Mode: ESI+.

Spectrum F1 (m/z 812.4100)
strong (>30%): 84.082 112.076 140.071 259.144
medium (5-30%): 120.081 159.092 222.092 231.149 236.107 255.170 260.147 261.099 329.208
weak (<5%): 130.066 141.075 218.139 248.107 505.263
By mass alone: 159.092 C10H11N2+, 120.081 C8H10N+, 112.076 C6H10NO+, 84.082 C5H10N+. RT = 5.6 min

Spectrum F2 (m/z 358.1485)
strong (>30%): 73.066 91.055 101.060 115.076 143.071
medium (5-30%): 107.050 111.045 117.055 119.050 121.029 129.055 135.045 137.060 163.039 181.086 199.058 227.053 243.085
By mass alone: 117.055 C5H9O3+, 111.045 C6H7O2+, 107.050 C7H7O+, 101.060 C5H9O2+, 91.055 C7H7+, 73.066 C4H9O+. Formula candidates: C20H24NO3S+, score 0.19; C14H25NNaO8+, score 0.12. RT = 5.8 min

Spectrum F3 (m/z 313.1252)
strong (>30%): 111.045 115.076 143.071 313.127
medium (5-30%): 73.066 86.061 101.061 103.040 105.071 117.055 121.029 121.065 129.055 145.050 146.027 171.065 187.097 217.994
By mass alone: 129.055 C6H9O3+, 117.055 C5H9O3+, 115.076 C6H11O2+, 111.045 C6H7O2+, 105.071 C8H9+, 103.040 C4H7O3+, 101.061 C5H9O2+, 86.061 C4H8NO+, 73.066 C4H9O+. RT = 5.8 min

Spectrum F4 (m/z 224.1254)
strong (>30%): 115.076 [C6H11O2+ loss of C4H8NNaO] 224.126 [C10H19NNaO3+ (precursor)]
medium (5-30%): 73.066 [C4H9O+ loss of C6H10NNaO2] 83.050 [C5H7O+ loss of C5H12NNaO2] 111.006 [C3H4NaO3+ loss of C7H15N] 116.079 121.029 139.076 [C8H11O2+ loss of C2H8NNaO] 177.103 181.086
weak (<5%): 95.086 101.060 123.045 135.081 [C9H11O+ loss of CH8NNaO2] 149.133 151.039 155.975 200.973
Likely formula C10H19NO3 ([M+Na]+, ion C10H19NNaO3+). Likely class: Carboxylic acids and derivatives. Another ion of the same compound would help confirm this. Confidence 0.84. RT = 5.7 min

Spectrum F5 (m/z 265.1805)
strong (>30%): 135.117 [C10H15+ loss of C6H10O3] 178.032 203.180 [C15H23+ loss of CH2O3] 265.180 [C16H25O3+ (precursor)]
medium (5-30%): 71.087 [C5H11+ loss of C11H14O3] 95.086 [C7H11+ loss of C9H14O3] 109.102 [C8H13+ loss of C8H12O3] 115.076 [C6H11O2+ loss of C10H14O] 117.055 [C5H9O3+ loss of C11H16] 119.086 [C9H11+ loss of C7H14O3] 121.065 [C8H9O+ loss of C8H16O2] 121.102 [C9H13+ loss of C7H12O3] 123.117 [C9H15+ loss of C7H10O3] 129.019 133.102 [C10H13+ loss of C6H12O3] 143.071 147.117 [C11H15+ loss of C5H10O3] 161.133 [C12H17+ loss of C4H8O3]
Best ion formula, uncertain: C16H25O3+. Confidence 0.52. RT = 5.7 min

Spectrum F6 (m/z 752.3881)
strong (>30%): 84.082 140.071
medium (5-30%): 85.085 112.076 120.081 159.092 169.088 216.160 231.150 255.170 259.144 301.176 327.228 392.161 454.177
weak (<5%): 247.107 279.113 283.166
By mass alone: 159.092 C10H11N2+, 120.081 C8H10N+, 112.076 C6H10NO+, 84.082 C5H10N+. RT = 5.7 min

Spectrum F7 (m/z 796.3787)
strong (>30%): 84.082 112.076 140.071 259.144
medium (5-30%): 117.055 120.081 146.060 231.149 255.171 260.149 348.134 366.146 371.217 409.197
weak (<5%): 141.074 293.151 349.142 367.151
By mass alone: 120.081 C8H10N+, 117.055 C5H9O3+, 112.076 C6H10NO+, 84.082 C5H10N+. RT = 5.7 min

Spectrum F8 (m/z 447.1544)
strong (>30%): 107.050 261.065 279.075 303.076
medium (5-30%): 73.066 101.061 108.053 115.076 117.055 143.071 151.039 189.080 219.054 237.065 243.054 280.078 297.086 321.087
By mass alone: 117.055 C5H9O3+, 107.050 C7H7O+, 101.061 C5H9O2+, 73.066 C4H9O+. RT = 5.6 min

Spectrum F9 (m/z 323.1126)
strong (>30%): 73.066 [C4H9O+] 101.060 [C5H9O2+] 143.071
medium (5-30%): 91.055 [C7H7+] 102.064 105.071 [C8H9+] 107.050 [C7H7O+] 115.076 [C6H11O2+] 117.055 [C5H9O3+] 119.050 [C8H7O+] 135.045 [C8H7O2+ loss of C8H12O5] 144.074 145.050 [C6H9O4+ loss of C10H10O3] 163.039 [C9H7O3+ loss of C7H12O4] 171.102 [C9H15O3+ loss of C7H4O4] 287.113
weak (<5%): 55.055 [C4H7+] 187.097 [C9H15O4+ loss of C7H4O3]
Best ion formula, uncertain: C16H19O7+. Confidence 0.72. RT = 5.8 min

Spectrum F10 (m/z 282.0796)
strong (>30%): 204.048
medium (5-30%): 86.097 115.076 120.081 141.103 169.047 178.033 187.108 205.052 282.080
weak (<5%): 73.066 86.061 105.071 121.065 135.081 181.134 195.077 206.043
By mass alone: 120.081 C8H10N+, 86.097 C5H12N+. RT = 5.8 min

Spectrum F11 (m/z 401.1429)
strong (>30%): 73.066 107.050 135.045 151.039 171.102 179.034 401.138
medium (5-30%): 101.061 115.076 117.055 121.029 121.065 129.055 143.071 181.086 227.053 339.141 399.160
By mass alone: 121.065 C8H9O+, 117.055 C5H9O3+, 107.050 C7H7O+, 101.061 C5H9O2+, 73.066 C4H9O+. RT = 5.6 min

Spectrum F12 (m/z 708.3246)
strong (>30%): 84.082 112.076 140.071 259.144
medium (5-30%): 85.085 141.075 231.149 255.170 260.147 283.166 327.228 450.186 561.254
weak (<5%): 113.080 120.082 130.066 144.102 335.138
By mass alone: 112.076 C6H10NO+, 84.082 C5H10N+. RT = 5.8 min

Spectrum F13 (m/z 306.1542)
strong (>30%): 73.066 [C4H9O+] 101.061 [C5H9O2+] 105.071 [C8H9+] 115.076 [C6H11O2+ loss of C7H13NO5] 129.055 [C6H9O3+ loss of C7H15NO4] 143.071
medium (5-30%): 69.071 [C5H9+] 101.024 [C4H5O3+] 107.050 [C7H7O+ loss of C6H17NO6] 111.045 [C6H7O2+ loss of C7H17NO5] 117.055 [C5H9O3+ loss of C8H15NO4] 120.081 131.071 [C6H11O3+ loss of C7H13NO4] 165.055 [C9H9O3+ loss of C4H15NO4] 171.066 [C8H11O4+ loss of C5H13NO3] 173.082 [C8H13O4+ loss of C5H11NO3] 203.092 [C9H15O5+ loss of C4H9NO2] 273.134
Best ion formula, uncertain: C13H24NO7+. Confidence 0.67. RT = 5.8 min

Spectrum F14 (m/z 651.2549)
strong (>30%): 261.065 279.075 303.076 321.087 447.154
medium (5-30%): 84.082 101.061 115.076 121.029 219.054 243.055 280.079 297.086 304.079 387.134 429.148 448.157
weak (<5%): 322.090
By mass alone: 115.076 C6H11O2+, 101.061 C5H9O2+, 84.082 C5H10N+. RT = 5.7 min

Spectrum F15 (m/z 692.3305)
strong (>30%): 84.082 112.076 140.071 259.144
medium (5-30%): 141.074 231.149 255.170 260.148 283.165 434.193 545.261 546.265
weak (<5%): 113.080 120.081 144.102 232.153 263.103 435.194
By mass alone: 112.076 C6H10NO+, 84.082 C5H10N+. RT = 5.6 min

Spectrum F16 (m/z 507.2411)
strong (>30%): 117.055 [C5H9O3+]
medium (5-30%): 89.043 [C4H9S+] 118.058 135.081 [C9H11O+] 173.096 [C12H13O+] 191.107 [C12H15O2+] 507.242 [C27H39O7S+ (precursor)]
weak (<5%): 57.035 84.082 105.037 107.054 115.076 120.082 130.066 161.096 251.128 [C14H19O4+]
Best ion formula, uncertain: C27H39O7S+. Confidence 0.58. RT = 5.7 min.
Possible structures for C27H38O7S [M+H]+ (probability): 15% CSCCCOCC(O)COc1ccc(C(C)(C)c2ccc(OCC(O)COC(C)=O)cc2)cc1 (in silico) | 85% none of these

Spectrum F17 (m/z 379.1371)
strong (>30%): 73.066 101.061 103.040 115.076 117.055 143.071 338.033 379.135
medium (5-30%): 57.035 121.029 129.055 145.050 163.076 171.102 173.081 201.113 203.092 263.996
By mass alone: 117.055 C5H9O3+, 115.076 C6H11O2+, 103.040 C4H7O3+, 101.061 C5H9O2+, 73.066 C4H9O+. RT = 5.7 min

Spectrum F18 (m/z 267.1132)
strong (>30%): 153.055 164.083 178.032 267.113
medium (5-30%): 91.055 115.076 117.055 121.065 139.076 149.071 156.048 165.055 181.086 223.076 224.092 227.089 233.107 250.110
By mass alone: 121.065 C8H9O+, 91.055 C7H7+. RT = 5.6 min

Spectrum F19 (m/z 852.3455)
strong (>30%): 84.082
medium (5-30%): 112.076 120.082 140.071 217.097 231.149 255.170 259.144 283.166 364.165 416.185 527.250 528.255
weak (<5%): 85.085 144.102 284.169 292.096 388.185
By mass alone: 120.082 C8H10N+, 84.082 C5H10N+. RT = 5.8 min

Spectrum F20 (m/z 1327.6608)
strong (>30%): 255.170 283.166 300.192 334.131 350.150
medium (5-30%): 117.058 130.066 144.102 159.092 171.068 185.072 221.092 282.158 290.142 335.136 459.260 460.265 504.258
By mass alone: 159.092 C10H11N2+, 130.066 C9H8N+. RT = 5.7 min

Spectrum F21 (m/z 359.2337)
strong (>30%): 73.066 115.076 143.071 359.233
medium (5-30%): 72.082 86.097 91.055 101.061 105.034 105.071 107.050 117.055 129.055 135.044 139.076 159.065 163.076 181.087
By mass alone: 129.055 C6H9O3+, 117.055 C5H9O3+, 107.050 C7H7O+, 105.071 C8H9+, 101.061 C5H9O2+, 91.055 C7H7+, 86.097 C5H12N+, 73.066 C4H9O+, 72.082 C4H10N+. Formula candidates: C21H31N2O3+, score 0.47. RT = 5.6 min

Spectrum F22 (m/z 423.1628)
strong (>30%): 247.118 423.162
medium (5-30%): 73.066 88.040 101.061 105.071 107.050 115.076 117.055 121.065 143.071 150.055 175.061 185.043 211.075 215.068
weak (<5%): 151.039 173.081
By mass alone: 121.065 C8H9O+, 117.055 C5H9O3+, 107.050 C7H7O+, 105.071 C8H9+, 101.061 C5H9O2+, 88.040 C3H6NO2+, 73.066 C4H9O+. RT = 5.8 min

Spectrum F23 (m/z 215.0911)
strong (>30%): 101.060 [C5H9O2+ loss of C5H6O3] 145.050 [C6H9O4+ loss of C4H6O]
medium (5-30%): 57.035 [C3H5O+ loss of C7H10O4] 71.050 [C4H7O+ loss of C6H8O4] 73.066 [C4H9O+ loss of C6H6O4] 102.064 109.029 [C6H5O2+ loss of C4H10O3] 115.076 [C6H11O2+ loss of C4H4O3] 117.055 [C5H9O3+ loss of C5H6O2] 141.055 [C7H9O3+ loss of C3H6O2] 173.081 [C8H13O4+ loss of C2H2O] 215.092 [C10H15O5+ (precursor)]
weak (<5%): 86.061 87.045 99.045 101.024 109.065 154.063
Best ion formula, uncertain: C10H15O5+. Confidence 0.83. RT = 5.7 min

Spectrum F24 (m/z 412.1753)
strong (>30%): 73.066 [C4H9O+] 101.061 [C5H9O2+] 107.050 [C7H7O+] 115.076 [C6H11O2+] 117.055 [C5H9O3+] 143.071 159.065 [C7H11O4+] 163.076 [C10H11O2+] 263.996
medium (5-30%): 84.082 [C5H10N+] 103.040 [C4H7O3+] 120.081 [C8H10N+] 121.065 [C8H9O+] 145.050 [C6H9O4+] 154.062 [C8H10O3+•] 171.066 [C8H11O4+] 209.097 [C15H13O+] 380.149 [C22H22NO5+ loss of CH4O]
Best ion formula, uncertain: C23H26NO6+. Confidence 0.52. RT = 5.8 min

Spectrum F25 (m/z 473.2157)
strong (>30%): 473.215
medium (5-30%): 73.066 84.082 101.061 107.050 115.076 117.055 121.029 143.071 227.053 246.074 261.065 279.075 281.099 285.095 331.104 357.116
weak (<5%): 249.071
By mass alone: 117.055 C5H9O3+, 115.076 C6H11O2+, 101.061 C5H9O2+, 84.082 C5H10N+, 73.066 C4H9O+. RT = 5.7 min

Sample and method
Source: Fusarium fujikuroi
Instrument: Q Exactive
Material: culture extract
Treatment: unconditioned medium control
Medium: high-nitrogen ICI medium (60 mM NH4NO3)
Dataset: Fusarium
Accession: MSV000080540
